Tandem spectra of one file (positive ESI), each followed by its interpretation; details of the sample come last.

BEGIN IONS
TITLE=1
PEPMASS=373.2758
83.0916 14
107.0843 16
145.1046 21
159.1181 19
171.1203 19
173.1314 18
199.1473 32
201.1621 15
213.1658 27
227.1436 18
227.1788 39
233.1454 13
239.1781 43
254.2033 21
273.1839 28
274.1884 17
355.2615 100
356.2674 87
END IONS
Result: Ion formula probably C24H37O3+. Retention time: 4.9 min.

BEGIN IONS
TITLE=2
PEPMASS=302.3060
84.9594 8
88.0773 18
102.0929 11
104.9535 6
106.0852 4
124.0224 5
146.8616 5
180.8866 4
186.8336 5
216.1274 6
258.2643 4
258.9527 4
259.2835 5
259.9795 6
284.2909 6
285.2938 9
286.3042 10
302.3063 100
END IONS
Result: Ion formula probably C18H40NO2+. Retention time: 5.1 min.

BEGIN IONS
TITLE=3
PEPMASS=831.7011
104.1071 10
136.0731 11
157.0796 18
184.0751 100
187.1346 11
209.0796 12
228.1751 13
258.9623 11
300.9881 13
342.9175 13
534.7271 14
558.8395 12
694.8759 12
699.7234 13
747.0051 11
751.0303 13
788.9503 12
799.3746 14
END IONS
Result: By mass alone: 104.1071 C5H14NO+. No formula scored well. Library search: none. Retention time: 5.2 min.

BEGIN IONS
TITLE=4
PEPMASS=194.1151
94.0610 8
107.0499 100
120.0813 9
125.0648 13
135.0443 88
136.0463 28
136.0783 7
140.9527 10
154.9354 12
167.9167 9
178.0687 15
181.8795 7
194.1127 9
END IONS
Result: By mass alone: 120.0813 C8H10N+. No formula scored well. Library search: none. Retention time: 5.3 min.

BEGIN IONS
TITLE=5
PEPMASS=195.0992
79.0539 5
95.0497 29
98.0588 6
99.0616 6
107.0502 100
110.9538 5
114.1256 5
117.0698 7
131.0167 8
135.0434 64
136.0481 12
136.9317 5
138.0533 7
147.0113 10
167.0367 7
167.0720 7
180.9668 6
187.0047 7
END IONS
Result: Ion formula probably C9H16NaO3+. This scan alone may not settle the call. Retention time: 5.5 min.

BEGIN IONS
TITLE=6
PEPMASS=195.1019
77.0376 5 C6H5+
78.0446 4
95.0486 100 C6H7O+
97.0285 5 C5H5O2+
98.0605 5
107.0504 62
111.0436 9 C6H7O2+
121.0290 48 C7H5O2+
123.0807 11 C8H11O+
125.0588 5 C7H9O2+
135.0429 69
136.0470 13
137.0443 5
139.0382 5 C7H7O3+
145.9899 5
149.0578 8
150.0627 5
167.0662 5
END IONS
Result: Likely formula C11H14O3 ([M+H]+, ion C11H15O3+). This scan alone may not settle the call. Retention time: 5.5 min.
Structure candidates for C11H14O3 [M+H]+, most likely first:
- Butyl paraben, CCCCOC(=O)c1ccc(O)cc1 0.15
- Isobutyl 4-hydroxybenzoate, CC(C)COC(=O)c1ccc(O)cc1 0.05
- none of these 0.80

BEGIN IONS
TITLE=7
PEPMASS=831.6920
124.9969 10
128.9545 14
168.9416 10
184.0735 100 C5H15NO4P+
262.9196 9
284.8509 9
288.9317 17
294.9364 16
372.9492 8
390.8750 9
437.2182 8
650.0651 8
660.1998 8
666.7321 8
676.9022 9
744.0192 11
744.0784 9
831.7028 14 C47H96N2O7P+ (precursor)
END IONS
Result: Probably SM 42:1;O3, C47H95N2O7P, as [M+H]+. This scan alone may not settle the call. Retention time: 5.7 min.

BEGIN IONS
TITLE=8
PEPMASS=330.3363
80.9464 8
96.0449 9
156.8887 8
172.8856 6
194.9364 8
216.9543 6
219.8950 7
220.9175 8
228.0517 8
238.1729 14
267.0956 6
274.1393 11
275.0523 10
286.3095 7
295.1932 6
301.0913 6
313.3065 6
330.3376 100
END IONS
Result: Ion formula probably C20H44NO2+. Retention time: 5.8 min.

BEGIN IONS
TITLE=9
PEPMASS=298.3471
85.1021 4 C6H13+
100.1147 4
102.1275 13 C6H16N+
139.0004 4
154.9728 4
161.0235 3
170.9552 3
184.2063 12 C12H26N+
186.2205 73 C12H28N+
187.2302 8
193.9252 5
195.0677 3
214.2526 3 C14H32N+
239.1245 5
255.0057 6
276.0716 4
293.1589 7
298.3482 100 C20H44N+ (precursor)
END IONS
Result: The ion is C20H44N+. This scan alone may not settle the call. Retention time: 5.8 min.

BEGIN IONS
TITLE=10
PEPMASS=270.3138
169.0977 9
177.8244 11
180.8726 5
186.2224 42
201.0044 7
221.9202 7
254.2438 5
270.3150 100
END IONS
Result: The ion is C18H40N+. This scan alone may not settle the call. Retention time: 6.2 min.

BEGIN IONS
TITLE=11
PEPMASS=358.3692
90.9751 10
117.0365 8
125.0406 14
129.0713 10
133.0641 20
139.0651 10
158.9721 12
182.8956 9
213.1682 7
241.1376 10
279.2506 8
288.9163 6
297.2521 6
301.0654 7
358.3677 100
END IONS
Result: Ion formula probably C22H48NO2+. This scan alone may not settle the call. Retention time: 6.2 min.

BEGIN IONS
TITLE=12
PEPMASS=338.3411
79.0532 20 C6H7+
81.0703 28 C6H9+
83.0865 65 C6H11+
86.0617 33
93.0710 50
95.0854 74 C7H11+
97.1008 100 C7H13+
100.0764 52 C5H10NO+
107.0870 32
109.1022 36
114.0919 47 C6H12NO+
121.1024 40
123.1165 23 C9H15+
135.1169 50 C10H15+
139.1110 27 C9H15O+
149.1306 42
303.3044 26 C22H39+
338.3420 48 C22H44NO+ (precursor)
END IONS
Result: Likely formula C22H43NO ([M+H]+, ion C22H44NO+). Retention time: 6.4 min.

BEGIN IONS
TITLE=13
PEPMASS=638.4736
90.9786 9
128.9518 9
158.9723 12 C4H2NO4P+•
184.0763 9 C12H10NO+
226.8741 9
226.9500 20
257.0714 9
294.8643 10
301.1400 100 C11H26O7P+
302.1475 20
360.3207 11
380.3181 10
499.2121 9
580.2139 9
635.3946 10
635.4327 21
636.4328 14
636.9474 14
END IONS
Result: Ion formula probably C33H69NO8P+. This scan alone may not settle the call. Retention time: 6.5 min.

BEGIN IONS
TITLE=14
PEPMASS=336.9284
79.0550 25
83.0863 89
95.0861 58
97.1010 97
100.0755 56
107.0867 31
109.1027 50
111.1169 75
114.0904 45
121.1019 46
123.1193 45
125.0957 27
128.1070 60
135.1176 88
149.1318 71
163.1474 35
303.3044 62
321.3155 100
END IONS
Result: By mass alone: 135.1176 C10H15+, 121.1019 C9H13+, 111.1169 C8H15+, 97.1010 C7H13+, 95.0861 C7H11+, 83.0863 C6H11+, 79.0550 C6H7+. No formula scored well. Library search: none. Retention time: 6.5 min.

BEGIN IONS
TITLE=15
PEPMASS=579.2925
80.9525 6
174.9577 10
177.1166 12
226.8794 8
226.9506 17
240.2738 12
266.0111 9
301.1411 100 C16H22NaO4+
302.1461 8
302.8714 8
303.1401 5 C12H24NaO7+
375.2299 8
377.2472 8
378.2327 8
411.0971 7
543.4787 8
576.3942 16
576.8692 9
END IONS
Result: Ion formula probably C32H44NaO8+. Retention time: 6.5 min.

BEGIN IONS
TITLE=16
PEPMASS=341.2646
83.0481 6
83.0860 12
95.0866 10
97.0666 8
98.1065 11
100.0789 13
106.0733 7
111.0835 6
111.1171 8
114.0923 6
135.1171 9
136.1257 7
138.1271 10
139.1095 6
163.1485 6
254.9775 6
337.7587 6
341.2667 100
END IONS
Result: By mass alone: 138.1271 C9H16N+, 135.1171 C10H15+, 111.1171 C8H15+, 83.0860 C6H11+. No formula scored well. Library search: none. Retention time: 6.5 min.

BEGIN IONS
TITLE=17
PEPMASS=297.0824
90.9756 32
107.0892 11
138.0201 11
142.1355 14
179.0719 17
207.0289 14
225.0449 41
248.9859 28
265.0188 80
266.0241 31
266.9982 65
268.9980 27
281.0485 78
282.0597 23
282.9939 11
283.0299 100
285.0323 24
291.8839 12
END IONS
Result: Reads as siloxane background ion. Retention time: 6.5 min.

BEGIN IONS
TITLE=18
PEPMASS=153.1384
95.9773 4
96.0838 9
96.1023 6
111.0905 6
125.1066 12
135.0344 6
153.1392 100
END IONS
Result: The ion is C9H17N2+. This scan alone may not settle the call. Retention time: 6.6 min.

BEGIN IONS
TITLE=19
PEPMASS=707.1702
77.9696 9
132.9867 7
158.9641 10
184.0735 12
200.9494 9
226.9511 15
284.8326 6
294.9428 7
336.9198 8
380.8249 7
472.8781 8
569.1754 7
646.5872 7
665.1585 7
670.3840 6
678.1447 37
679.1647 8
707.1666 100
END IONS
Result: Precursor loses C2H2O to 665.1585. No formula scored well. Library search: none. Retention time: 6.6 min.

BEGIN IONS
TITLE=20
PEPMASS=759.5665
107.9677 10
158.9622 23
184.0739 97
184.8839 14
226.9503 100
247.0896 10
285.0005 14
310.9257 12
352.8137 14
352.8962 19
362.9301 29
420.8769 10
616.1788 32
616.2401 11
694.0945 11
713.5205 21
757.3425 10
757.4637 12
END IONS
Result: Ion formula probably C41H80N2O8P+. Retention time: 6.8 min.

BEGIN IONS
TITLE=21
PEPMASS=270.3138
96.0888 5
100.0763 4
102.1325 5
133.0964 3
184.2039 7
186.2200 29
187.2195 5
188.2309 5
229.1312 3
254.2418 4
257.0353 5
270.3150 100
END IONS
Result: Ion formula probably C18H40N+. This scan alone may not settle the call. Retention time: 6.8 min.

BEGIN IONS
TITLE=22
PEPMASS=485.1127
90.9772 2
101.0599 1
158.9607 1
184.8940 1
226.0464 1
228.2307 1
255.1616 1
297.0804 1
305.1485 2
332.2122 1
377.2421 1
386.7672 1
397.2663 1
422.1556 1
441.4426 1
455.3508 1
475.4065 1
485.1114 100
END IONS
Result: The ion is C23H21F3N2NaO3S+. Another ion of the same compound would help confirm this. Retention time: 6.8 min.

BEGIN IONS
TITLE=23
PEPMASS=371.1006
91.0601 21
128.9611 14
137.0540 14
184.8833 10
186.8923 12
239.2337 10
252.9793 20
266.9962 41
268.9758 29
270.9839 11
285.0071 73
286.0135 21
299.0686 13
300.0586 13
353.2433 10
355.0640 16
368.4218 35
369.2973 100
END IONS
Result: Reads as siloxane background ion. This scan alone may not settle the call. Retention time: 6.8 min.

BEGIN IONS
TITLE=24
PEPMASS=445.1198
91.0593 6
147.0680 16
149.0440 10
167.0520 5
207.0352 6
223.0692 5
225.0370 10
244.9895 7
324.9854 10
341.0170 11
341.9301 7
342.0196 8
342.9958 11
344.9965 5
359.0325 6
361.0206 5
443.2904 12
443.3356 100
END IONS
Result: Ion formula probably C23H20F3N2O2S+. Another ion of the same compound would help confirm this. Much of the strong signal is not assigned to this ion. Retention time: 6.8 min.

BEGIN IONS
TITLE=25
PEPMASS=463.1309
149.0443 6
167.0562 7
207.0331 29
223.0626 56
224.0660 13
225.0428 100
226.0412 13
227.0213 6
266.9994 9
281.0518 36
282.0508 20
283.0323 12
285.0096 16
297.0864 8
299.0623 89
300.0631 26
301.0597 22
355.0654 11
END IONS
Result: No formula scored well. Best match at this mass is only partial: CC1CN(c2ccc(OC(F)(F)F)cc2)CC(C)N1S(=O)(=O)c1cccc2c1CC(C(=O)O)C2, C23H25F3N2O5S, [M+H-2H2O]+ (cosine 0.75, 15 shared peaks). Retention time: 6.8 min.

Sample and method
Mass spectrometer: maXis
Method: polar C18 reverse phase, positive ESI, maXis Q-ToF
Run type: blank
Title: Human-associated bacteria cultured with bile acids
